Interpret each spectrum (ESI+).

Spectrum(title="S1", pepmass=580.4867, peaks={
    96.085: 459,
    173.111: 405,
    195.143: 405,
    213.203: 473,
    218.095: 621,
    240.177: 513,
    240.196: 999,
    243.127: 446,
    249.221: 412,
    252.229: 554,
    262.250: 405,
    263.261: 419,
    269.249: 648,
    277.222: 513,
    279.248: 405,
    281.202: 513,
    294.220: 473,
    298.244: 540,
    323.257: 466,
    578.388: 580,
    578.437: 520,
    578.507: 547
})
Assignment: Best ion formula, uncertain: C35H66NO5+. A better scan would help confirm this. Elutes at 9.0 min.

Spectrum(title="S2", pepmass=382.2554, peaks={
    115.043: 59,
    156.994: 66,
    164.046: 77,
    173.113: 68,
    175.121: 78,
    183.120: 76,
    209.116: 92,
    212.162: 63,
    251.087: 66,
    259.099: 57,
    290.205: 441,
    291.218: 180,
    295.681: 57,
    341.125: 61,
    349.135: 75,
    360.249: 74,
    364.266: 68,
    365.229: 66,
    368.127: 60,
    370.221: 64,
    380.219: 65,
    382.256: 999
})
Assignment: Neutral losses: NH3 to 365.229. Formula: undetermined. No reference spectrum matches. Elutes at 3.6 min.

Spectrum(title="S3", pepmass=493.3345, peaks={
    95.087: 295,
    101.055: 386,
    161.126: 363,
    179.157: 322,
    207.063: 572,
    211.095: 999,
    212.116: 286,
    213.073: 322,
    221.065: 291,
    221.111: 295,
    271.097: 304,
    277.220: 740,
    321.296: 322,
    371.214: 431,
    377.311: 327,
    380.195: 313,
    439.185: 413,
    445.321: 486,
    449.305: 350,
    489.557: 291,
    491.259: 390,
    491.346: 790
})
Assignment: Fragments with one fitting formula: 95.087 C7H11+. Formula: undetermined. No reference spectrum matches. Elutes at 7.3 min.

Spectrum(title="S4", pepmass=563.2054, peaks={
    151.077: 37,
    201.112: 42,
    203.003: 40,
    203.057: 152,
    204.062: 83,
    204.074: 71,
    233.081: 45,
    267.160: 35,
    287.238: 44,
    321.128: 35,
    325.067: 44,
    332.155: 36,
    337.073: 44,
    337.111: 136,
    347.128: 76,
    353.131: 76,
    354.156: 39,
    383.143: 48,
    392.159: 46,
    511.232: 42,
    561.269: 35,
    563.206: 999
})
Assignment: Neutral losses: C6H12O6 to 383.143. Formula: undetermined. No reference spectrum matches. Elutes at 2.7 min.

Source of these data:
Organism: Homo sapiens
Acquired on: maXis
Clinical group: deceased
Extract: 80% methanol
Treatment: decomposition of donor body outdoors
Method: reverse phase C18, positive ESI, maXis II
Material: skin swab
Project: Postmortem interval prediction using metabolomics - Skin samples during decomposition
